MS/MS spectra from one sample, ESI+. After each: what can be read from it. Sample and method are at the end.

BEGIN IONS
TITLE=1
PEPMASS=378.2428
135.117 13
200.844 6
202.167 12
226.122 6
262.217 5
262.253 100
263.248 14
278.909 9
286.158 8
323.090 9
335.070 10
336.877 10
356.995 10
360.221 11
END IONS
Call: Composition C18H37NO5P+; not identified further. This scan alone may not settle the call. Some main peaks are unassigned, so the spectrum may be mixed. Retention time: 228 s.

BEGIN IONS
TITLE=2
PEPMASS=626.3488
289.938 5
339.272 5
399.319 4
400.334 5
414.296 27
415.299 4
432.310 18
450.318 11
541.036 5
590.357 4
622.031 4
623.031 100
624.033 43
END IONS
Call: Likely formula C32H51NO11 ([M+H]+, ion C32H52NO11+). Some main peaks are unassigned, so the spectrum may be mixed. Retention time: 205 s.

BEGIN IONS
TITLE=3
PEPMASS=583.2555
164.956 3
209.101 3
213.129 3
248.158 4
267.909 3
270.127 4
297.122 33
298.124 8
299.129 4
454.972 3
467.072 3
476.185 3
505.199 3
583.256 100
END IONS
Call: Likely formula C33H34N4O6 ([M+H]+, ion C33H35N4O6+). This scan alone may not settle the call. Estimated probability 0.84. Retention time: 224 s.
Assigned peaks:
  213.129: C15H17O+
  583.256: C33H35N4O6+ precursor

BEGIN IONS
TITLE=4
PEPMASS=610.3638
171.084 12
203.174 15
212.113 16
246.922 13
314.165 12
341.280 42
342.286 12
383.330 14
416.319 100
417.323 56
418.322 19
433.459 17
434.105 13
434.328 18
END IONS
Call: Likely formula C32H51NO10 ([M+H]+, ion C32H52NO10+). This scan alone may not settle the call. Estimated probability 0.75. Retention time: 219 s.
Candidates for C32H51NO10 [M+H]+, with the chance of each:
  CC(CCC(=O)NCC(=O)O)C1CCC2C3CCC4CC(OC5OC(C(=O)O)C(O)C(O)C5O)CCC4(C)C3CCC12C 35%
  something else 65%
Assigned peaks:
  212.113: C7H18NO6+
  383.330: C27H43O+
  416.319: C26H42NO3+
  417.323: C23H45O6+
  434.328: C26H44NO4+

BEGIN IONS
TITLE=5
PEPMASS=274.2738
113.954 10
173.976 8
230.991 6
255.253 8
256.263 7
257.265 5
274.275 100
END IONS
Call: Composition C16H36NO2+; not identified further. This scan alone may not settle the call. Retention time: 229 s.

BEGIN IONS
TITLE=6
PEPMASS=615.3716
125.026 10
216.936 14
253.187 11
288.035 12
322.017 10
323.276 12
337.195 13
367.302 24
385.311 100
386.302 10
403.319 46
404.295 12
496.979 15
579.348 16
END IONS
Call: Ion formula probably C32H55O11+. This scan alone may not settle the call. Estimated probability 0.90. Retention time: 202 s.
Assigned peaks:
  323.276: C24H35+
  337.195: C26H25+
  385.311: C26H41O2+
  403.319: C26H43O3+
  579.348: C32H51O9+

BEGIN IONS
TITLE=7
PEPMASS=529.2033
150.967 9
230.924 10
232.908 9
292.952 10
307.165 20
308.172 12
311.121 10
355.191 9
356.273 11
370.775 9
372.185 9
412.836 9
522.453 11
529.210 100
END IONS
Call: Ion formula probably C26H34NaO10+. This scan alone may not settle the call. Retention time: 217 s.

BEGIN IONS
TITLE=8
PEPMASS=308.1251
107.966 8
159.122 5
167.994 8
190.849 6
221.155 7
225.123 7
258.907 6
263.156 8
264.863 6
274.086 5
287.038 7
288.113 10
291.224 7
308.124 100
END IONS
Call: Composition C17H19NNaO3+; not identified further. Another ion of the same compound would help confirm this. Retention time: 236 s.

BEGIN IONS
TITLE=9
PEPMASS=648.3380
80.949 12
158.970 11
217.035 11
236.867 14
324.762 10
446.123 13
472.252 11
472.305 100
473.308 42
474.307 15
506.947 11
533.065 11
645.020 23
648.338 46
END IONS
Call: Ion formula probably C32H51NNaO11+. This scan alone may not settle the call. Estimated probability 0.78. Retention time: 206 s.
Assigned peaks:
  217.035: C8H9O7+
  648.338: C32H51NNaO11+ precursor

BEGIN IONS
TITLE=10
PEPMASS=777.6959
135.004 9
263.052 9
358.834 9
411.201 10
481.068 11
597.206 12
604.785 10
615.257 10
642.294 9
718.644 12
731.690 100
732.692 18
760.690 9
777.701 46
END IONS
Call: Composition C47H94NaO6+; not identified further. This scan alone may not settle the call. Estimated probability 0.90. Retention time: 203 s.
Assigned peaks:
  731.690: C46H92NaO4+
  777.701: C47H94NaO6+ precursor

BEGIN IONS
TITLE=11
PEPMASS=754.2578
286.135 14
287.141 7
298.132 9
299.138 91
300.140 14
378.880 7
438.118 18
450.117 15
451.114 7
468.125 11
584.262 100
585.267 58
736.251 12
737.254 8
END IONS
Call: Losses from the precursor: H2O to 736.251. Tentative formulas, best first: C34H44NO18+, score 0.29. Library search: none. Retention time: 237 s.

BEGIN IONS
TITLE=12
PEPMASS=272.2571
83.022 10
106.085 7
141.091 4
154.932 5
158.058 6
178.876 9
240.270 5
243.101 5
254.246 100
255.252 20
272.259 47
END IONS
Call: Composition C16H34NO2+; not identified further. This scan alone may not settle the call. Estimated probability 0.90. Retention time: 226 s.
Candidates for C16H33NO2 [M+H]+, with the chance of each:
  3-dehydrohexadecasphinganine, CCCCCCCCCCCCCC(=O)C(N)CO 14%
  something else 86%
Assigned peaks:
  106.085: C4H12NO2+
  141.091: C8H13O2+
  254.246: C16H32NO+
  272.259: C16H34NO2+ precursor

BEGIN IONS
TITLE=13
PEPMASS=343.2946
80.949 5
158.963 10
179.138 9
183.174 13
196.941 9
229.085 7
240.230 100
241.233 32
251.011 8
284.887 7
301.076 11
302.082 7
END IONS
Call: Composition C19H39N2O3+; not identified further. This scan alone may not settle the call. Estimated probability 0.97. Retention time: 219 s.
Assigned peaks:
  179.138: C7H19N2O3+
  183.174: C12H23O+
  240.230: C15H30NO+

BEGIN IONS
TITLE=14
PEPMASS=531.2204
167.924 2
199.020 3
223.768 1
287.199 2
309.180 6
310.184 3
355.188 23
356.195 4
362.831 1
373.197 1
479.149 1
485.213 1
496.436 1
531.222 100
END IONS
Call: Likely formula C26H36O10 ([M+Na]+, ion C26H36NaO10+). Estimated probability 0.85. Retention time: 228 s.
Assigned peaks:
  309.180: C19H26NaO2+
  355.188: C20H28NaO4+
  485.213: C25H34NaO8+
  531.222: C26H36NaO10+ precursor

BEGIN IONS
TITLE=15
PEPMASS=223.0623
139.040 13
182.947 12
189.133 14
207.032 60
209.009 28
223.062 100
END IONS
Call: Likely siloxane background ion. This scan alone may not settle the call. Estimated probability 0.93. Retention time: 218 s.

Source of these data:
Species: Homo sapiens
MS platform: maXis
Preparation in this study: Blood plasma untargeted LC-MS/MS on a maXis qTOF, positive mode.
Sample metadata: time: 240 min after dosing; treatment: probe drugs (omeprazole, dextromethorphan, caffeine, midazolam); material: blood plasma; clinical group: before antibiotics; method: LC-MS/MS positive mode maXis
Data set: INN - Drug Metabolism Blood
